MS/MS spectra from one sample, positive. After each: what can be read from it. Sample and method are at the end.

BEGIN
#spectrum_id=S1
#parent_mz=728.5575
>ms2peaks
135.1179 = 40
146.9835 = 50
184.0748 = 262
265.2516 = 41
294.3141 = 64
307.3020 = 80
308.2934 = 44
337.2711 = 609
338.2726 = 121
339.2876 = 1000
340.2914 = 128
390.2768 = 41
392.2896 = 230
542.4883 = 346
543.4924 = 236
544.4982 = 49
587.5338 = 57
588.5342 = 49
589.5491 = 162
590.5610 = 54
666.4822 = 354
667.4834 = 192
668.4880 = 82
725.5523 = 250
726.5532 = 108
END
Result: Composition C41H79NO7P+; not identified further. tR 560 s.

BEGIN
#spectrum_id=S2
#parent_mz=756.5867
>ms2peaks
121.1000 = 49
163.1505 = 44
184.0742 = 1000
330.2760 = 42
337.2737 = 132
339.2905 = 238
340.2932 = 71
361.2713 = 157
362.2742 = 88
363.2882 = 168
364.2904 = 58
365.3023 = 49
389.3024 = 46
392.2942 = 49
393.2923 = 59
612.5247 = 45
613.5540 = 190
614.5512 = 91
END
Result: Best ion formula, uncertain: C43H83NO7P+. A better scan would help confirm this. (p = 0.75). tR 602 s.
Peaks: 363.2882 C23H39O3+ | 362.2742 C22H36NO3+ | 339.2905 C21H39O3+ | 337.2737 C21H37O3+ | 163.1505 C12H19+

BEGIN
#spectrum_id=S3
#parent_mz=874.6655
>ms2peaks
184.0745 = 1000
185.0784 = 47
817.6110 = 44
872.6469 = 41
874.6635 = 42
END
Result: A weak lead: PC O-44:7, C52H92NO7P, [M+H]+. A better scan would help confirm this. (p = 0.67). tR 547 s.
Peaks: 874.6635 precursor | 817.6110 C49H86O7P+ (C3H7N lost)

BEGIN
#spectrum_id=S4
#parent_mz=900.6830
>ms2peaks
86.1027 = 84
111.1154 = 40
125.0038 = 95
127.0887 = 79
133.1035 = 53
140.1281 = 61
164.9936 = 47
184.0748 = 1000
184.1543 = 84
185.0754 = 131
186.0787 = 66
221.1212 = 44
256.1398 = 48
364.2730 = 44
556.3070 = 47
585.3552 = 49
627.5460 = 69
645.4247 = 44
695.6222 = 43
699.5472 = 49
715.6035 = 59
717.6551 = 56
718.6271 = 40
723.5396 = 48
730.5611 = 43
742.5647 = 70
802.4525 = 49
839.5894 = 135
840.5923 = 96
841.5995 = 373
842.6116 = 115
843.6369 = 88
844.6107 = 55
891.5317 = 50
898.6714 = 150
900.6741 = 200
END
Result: Probably PC 46:6, C54H96NO8P, as [M+H-H2O]+. (p = 0.75). tR 548 s.
Peaks: 843.6369 C51H88O7P+ (C3H7N lost) | 842.6116 C50H85NO7P+ (C4H10 lost) | 723.5396 C42H76O7P+ (C12H19N lost) | 133.1035 C10H13+

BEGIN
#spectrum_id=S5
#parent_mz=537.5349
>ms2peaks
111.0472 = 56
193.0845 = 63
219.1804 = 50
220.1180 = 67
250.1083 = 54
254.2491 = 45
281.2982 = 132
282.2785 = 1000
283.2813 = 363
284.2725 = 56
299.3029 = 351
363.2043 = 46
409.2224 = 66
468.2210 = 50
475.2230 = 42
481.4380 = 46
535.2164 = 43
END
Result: Tentatively N-[2-(hexadecanoylamino)ethyl]hexadecanamide, CCCCCCCCCCCCCCCC(=O)NCCNC(=O)CCCCCCCCCCCCCCC or a related isomer (C34H68N2O2, [M+H]+). Likely class: Fatty Acyls. A better scan would help confirm this. (p = 0.59). tR 597 s.
Peaks: 282.2785 C18H36NO+ | 281.2982 C18H37N2+ | 254.2491 C16H32NO+
Ranked candidates for C34H68N2O2 [M+H]+: 0.59 N-[2-(hexadecanoylamino)ethyl]hexadecanamide, CCCCCCCCCCCCCCCC(=O)NCCNC(=O)CCCCCCCCCCCCCCC | 0.41 none of these

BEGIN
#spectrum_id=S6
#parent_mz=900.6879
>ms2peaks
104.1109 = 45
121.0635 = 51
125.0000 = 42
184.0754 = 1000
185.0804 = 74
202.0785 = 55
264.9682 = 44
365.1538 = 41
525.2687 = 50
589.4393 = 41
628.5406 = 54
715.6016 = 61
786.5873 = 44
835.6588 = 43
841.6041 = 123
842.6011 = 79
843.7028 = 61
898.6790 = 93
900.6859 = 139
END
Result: Best ion formula, uncertain: C54H95NO7P+. A better scan would help confirm this. (p = 0.77). tR 585 s.
Peaks: 786.5873 C47H81NO6P+ (C7H14O lost) | 589.4393 C36H62O4P+ | 125.0000 C2H6O4P+

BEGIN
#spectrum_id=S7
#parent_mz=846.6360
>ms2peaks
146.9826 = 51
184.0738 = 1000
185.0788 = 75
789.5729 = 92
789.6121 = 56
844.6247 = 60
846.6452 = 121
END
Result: A weak lead: PC O-42:7, C50H88NO7P, [M+H]+. A better scan would help confirm this. (p = 0.65). tR 592 s.

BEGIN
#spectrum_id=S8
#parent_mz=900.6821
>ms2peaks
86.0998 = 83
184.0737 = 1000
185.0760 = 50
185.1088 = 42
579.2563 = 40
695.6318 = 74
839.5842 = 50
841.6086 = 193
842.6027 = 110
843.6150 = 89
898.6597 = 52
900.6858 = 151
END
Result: Likely formula C54H94NO7P ([M+H]+, ion C54H95NO7P+). (p = 0.76). tR 579 s.
Peaks: 900.6858 precursor | 842.6027 C50H85NO7P+ (C4H10 lost) | 841.6086 C51H86O7P+ (C3H9N lost)

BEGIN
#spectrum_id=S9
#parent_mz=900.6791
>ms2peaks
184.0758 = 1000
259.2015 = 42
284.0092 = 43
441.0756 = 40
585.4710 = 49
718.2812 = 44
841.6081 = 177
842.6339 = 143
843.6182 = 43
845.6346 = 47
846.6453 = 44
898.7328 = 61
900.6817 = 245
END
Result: Best ion formula, uncertain: C54H95NO7P+. A better scan would help confirm this. (p = 0.71). tR 582 s.
Peaks: 900.6817 precursor | 846.6453 C50H89NO7P+ (C4H6 lost) | 841.6081 C51H86O7P+ (C3H9N lost)

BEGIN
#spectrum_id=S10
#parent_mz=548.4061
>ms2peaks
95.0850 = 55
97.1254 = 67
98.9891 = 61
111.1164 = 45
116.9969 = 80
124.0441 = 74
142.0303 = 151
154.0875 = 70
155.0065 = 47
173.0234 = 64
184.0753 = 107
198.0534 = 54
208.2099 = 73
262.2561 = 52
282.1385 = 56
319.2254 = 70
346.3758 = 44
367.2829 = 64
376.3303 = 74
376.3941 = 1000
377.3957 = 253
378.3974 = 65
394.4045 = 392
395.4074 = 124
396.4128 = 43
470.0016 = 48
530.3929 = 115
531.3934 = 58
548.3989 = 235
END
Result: Probably LPE O-24:2, C29H58NO6P, as [M+H]+. (p = 0.77). tR 564 s.
Peaks: 394.4045 C26H52NO+ (C3H7O5P lost) | 376.3941 C26H50N+ (C3H9O6P lost) | 262.2561 C18H32N+ | 198.0534 C5H13NO5P+ | 154.0875 C8H12NO2+ | 111.1164 C8H15+ | 95.0850 C7H11+

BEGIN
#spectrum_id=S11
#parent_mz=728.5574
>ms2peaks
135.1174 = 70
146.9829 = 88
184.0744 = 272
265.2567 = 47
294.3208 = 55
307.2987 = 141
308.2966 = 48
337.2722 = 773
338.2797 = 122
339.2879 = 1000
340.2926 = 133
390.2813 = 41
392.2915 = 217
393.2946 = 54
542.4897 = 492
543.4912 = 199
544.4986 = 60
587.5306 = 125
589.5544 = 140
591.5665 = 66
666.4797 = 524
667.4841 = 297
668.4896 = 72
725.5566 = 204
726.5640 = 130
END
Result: Composition C41H79NO7P+; not identified further. tR 559 s.

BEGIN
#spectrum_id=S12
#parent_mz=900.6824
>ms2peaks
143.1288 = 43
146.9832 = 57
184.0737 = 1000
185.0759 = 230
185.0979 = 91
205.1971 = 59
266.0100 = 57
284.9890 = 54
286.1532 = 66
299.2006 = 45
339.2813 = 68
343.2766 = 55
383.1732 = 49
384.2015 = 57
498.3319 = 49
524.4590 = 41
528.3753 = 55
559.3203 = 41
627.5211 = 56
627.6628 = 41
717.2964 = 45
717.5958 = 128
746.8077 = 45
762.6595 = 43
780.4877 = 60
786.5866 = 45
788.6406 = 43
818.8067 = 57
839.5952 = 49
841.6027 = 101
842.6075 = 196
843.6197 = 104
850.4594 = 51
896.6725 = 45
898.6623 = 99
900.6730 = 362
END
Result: Best ion formula, uncertain: C54H95NO7P+. A better scan would help confirm this. (p = 0.73). tR 550 s.
Peaks: 842.6075 C50H85NO7P+ (C4H10 lost) | 786.5866 C47H81NO6P+ (C7H14O lost) | 559.3203 C32H48O6P+ | 205.1971 C15H25+ | 185.0979 C13H13O+

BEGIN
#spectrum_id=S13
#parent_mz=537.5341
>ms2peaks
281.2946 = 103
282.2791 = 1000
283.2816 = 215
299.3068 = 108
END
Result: Tentatively N-[2-(hexadecanoylamino)ethyl]hexadecanamide, CCCCCCCCCCCCCCCC(=O)NCCNC(=O)CCCCCCCCCCCCCCC or a related isomer (C34H68N2O2, [M+H]+). (p = 0.68). tR 602 s.
Peaks: 299.3068 C18H39N2O+ | 282.2791 C18H36NO+ | 281.2946 C18H37N2+
Ranked candidates for C34H68N2O2 [M+H]+: 0.68 N-[2-(hexadecanoylamino)ethyl]hexadecanamide, CCCCCCCCCCCCCCCC(=O)NCCNC(=O)CCCCCCCCCCCCCCC | 0.32 none of these

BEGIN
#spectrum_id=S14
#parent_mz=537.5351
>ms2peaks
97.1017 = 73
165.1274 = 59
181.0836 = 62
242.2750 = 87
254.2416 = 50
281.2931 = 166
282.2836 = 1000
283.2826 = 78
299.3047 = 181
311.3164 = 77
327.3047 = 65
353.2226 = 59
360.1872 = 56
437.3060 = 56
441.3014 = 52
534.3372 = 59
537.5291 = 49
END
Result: Tentatively N-[2-(hexadecanoylamino)ethyl]hexadecanamide, CCCCCCCCCCCCCCCC(=O)NCCNC(=O)CCCCCCCCCCCCCCC or a related isomer (C34H68N2O2, [M+H]+). Likely class: Fatty Acyls. A better scan would help confirm this. (p = 0.59). tR 596 s.
Peaks: 327.3047 C19H39N2O2+ | 299.3047 C18H39N2O+ | 282.2836 C18H36NO+ | 165.1274 C11H17O+ | 97.1017 C7H13+
Ranked candidates for C34H68N2O2 [M+H]+: 0.59 N-[2-(hexadecanoylamino)ethyl]hexadecanamide, CCCCCCCCCCCCCCCC(=O)NCCNC(=O)CCCCCCCCCCCCCCC | 0.41 none of these

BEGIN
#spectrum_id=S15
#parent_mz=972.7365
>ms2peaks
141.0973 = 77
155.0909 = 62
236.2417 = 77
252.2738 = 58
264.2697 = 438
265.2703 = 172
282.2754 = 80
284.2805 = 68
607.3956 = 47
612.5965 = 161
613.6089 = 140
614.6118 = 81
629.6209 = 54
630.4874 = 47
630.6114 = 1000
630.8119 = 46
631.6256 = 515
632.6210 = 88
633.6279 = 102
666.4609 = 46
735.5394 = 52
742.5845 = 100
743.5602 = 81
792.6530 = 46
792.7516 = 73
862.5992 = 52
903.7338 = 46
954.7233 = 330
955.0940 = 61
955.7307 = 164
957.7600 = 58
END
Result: Probably Hex2Cer 42:2;O2, C54H101NO13, as [M+H]+. (p = 0.82). tR 578 s.
Peaks: 954.7233 C54H100NO12+ (H2O lost) | 792.7516 C50H98NO5+ (C4H4O8 lost) | 743.5602 C38H79O13+ | 742.5845 C42H80NO9+ | 630.6114 C38H80NO5+ | 629.6209 C43H81O2+ | 614.6118 C38H80NO4+ | 612.5965 C38H78NO4+ | 264.2697 C18H34N+

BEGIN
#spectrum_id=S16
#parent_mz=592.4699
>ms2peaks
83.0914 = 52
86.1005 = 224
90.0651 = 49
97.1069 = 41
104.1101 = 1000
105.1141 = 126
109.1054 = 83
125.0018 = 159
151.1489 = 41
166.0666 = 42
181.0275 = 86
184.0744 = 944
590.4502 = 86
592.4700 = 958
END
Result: Composition C32H67NO6P+; not identified further. A better scan would help confirm this. tR 567 s.

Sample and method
Source: Homo sapiens
Acquired on: maXis
Study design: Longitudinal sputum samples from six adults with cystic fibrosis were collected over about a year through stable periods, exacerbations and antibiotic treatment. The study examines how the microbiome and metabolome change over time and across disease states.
Sample metadata: method: Bruker maXis Impact II, C18 reversed-phase LC-MS/MS; material: sputum; clinical group: cystic fibrosis; extract: ethyl acetate and methanol
Dataset: Longitudinal CF Sputum Samples
MassIVE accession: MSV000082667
